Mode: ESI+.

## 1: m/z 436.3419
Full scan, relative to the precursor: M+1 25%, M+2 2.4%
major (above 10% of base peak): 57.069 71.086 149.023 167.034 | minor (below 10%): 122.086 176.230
Ion C26H46NO4+, likely [M+NH4]+ of C26H42O4; structure open. Likely class: Benzene and substituted derivatives. RT 19.5 min. CE 30.
Candidates for C26H42O4 [M+NH4]+, with the chance of each: Dinonyl phthalate, CCCCCCCCCOC(=O)c1ccccc1C(=O)OCCCCCCCCC (11%); Octyl decyl phthalate, CCCCCCCCCCOC(=O)c1ccccc1C(=O)OCCCCCCCC (5%); 1-O-heptyl 2-O-undecyl benzene-1,2-dicarboxylate, CCCCCCCCCCCOC(=O)c1ccccc1C(=O)OCCCCCCC (4%); bis(2-ethylheptyl) benzene-1,2-dicarboxylate, CCCCCC(CC)COC(=O)c1ccccc1C(=O)OCC(CC)CCCCC (3%); not listed (77%)
Assigned peaks: 167.034: C8H7O4+; 149.023: C8H5O3+; 71.086: C5H11+; 57.069: C4H9+

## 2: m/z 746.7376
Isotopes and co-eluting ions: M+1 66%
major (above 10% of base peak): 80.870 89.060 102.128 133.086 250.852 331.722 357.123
Tentative composition C49H96NO3+. RT 19.5 min. CE 30.
Assigned peaks: 102.128: C6H16N+

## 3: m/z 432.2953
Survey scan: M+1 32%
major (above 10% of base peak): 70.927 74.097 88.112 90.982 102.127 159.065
Tentative composition C22H42NO7+. RT 19.5 min. CE 30.
Candidates for C22H38O7 [M+NH4]+, with the chance of each: Ascorbyl palmitate, CCCCCCCCCCCCCCCC(=O)OCC(O)C1OC(=O)C(O)=C1O (14%); not listed (86%)
Assigned peaks: 159.065: C7H11O4+; 102.127: C6H16N+; 88.112: C5H14N+; 74.097: C4H12N+

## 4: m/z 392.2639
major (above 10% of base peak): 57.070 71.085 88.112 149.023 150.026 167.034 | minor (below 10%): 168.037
Tentative composition C19H38NO7+. Another ion of the same compound would help confirm this. The spectrum may be mixed. RT 19.5 min. CE 30.
Assigned peaks: 167.034: C8H7O4+; 149.023: C8H5O3+; 88.112: C5H14N+; 71.085: C5H11+; 57.070: C4H9+

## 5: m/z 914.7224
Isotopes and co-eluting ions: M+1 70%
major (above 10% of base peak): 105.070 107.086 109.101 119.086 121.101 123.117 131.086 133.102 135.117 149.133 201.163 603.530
Tentative composition C59H96NO6+. RT 19.5 min. CE 30.
Assigned peaks: 201.163: C15H21+; 149.133: C11H17+; 135.117: C10H15+; 131.086: C10H11+; 123.117: C9H15+; 121.101: C9H13+; 119.086: C9H11+; 109.101: C8H13+; 107.086: C8H11+; 105.070: C8H9+

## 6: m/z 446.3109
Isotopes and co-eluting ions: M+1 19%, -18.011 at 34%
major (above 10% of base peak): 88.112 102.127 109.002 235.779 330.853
Tentative composition C23H44NO7+. This scan alone may not settle the call. RT 19.5 min. CE 30.
Assigned peaks: 102.127: C6H16N+; 88.112: C5H14N+

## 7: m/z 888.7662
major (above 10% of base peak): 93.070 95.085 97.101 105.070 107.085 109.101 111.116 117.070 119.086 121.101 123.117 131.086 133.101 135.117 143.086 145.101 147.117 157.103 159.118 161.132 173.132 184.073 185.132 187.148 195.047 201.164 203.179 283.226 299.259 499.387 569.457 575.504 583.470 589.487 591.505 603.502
Tentative composition C55H102NO7+. The spectrum may be mixed. RT 19.5 min. CE 30.
Assigned peaks: 575.504: C37H67O4+; 283.226: C17H31O3+; 203.179: C15H23+; 187.148: C14H19+; 185.132: C14H17+; 184.073: C9H12O4+•; 173.132: C13H17+; 161.132: C12H17+; 147.117: C11H15+; 145.101: C11H13+; 143.086: C11H11+; 135.117: C10H15+; 133.101: C10H13+; 131.086: C10H11+; 123.117: C9H15+; 121.101: C9H13+; 119.086: C9H11+; 117.070: C9H9+; 111.116: C8H15+; 109.101: C8H13+; 107.085: C8H11+; 105.070: C8H9+; 97.101: C7H13+; 95.085: C7H11+; 93.070: C7H9+

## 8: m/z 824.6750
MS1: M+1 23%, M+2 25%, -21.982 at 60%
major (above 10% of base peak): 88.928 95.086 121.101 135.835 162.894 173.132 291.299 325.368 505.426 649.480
The ion is C52H90NO6+. This scan alone may not settle the call. RT 19.5 min. CE 30.

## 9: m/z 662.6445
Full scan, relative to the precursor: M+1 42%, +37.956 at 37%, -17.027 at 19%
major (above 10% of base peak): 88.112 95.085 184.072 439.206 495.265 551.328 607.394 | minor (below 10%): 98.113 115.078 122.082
The ion is C43H84NO3+. This scan alone may not settle the call. Much of the strong signal is not assigned to this ion. RT 19.5 min. CE 30.

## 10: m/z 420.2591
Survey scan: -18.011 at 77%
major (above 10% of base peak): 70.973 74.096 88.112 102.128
Tentative composition C20H38NO8+. This scan alone may not settle the call. RT 19.5 min. CE 30.
Assigned peaks: 102.128: C6H16N+; 88.112: C5H14N+; 74.096: C4H12N+

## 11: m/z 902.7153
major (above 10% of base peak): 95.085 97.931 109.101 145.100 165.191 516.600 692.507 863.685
Tentative composition C58H94NO6+. What was isolated is the M+2 isotope of that ion. The spectrum may be mixed. RT 19.5 min. CE 30.

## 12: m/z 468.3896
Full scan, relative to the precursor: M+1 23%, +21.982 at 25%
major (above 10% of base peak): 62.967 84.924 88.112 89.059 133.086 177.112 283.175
Tentative composition C24H54NO7+. Likely class: Organooxygen compounds. RT 19.5 min. CE 30.
Assigned peaks: 283.175: C12H27O7+

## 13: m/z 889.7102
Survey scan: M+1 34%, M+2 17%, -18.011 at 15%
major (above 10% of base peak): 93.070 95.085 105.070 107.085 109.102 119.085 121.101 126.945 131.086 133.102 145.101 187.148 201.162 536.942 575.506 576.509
The ion is C57H94NO6+. What was isolated is the M+1 isotope of that ion. RT 19.5 min. CE 30.

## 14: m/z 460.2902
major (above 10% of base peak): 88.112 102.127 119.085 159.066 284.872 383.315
By mass alone: 119.085 C9H11+, 102.127 C6H16N+, 88.112 C5H14N+. The spectrum may be mixed. RT 19.5 min. CE 30.

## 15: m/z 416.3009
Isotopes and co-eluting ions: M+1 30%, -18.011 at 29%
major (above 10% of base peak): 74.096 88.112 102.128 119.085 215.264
Tentative composition C22H42NO6+. This scan alone may not settle the call. RT 19.5 min. CE 30.
Assigned peaks: 119.085: C9H11+; 102.128: C6H16N+; 88.112: C5H14N+; 74.096: C4H12N+

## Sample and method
Acquired on: Thermo Orbitrap ID-X Tribrid
This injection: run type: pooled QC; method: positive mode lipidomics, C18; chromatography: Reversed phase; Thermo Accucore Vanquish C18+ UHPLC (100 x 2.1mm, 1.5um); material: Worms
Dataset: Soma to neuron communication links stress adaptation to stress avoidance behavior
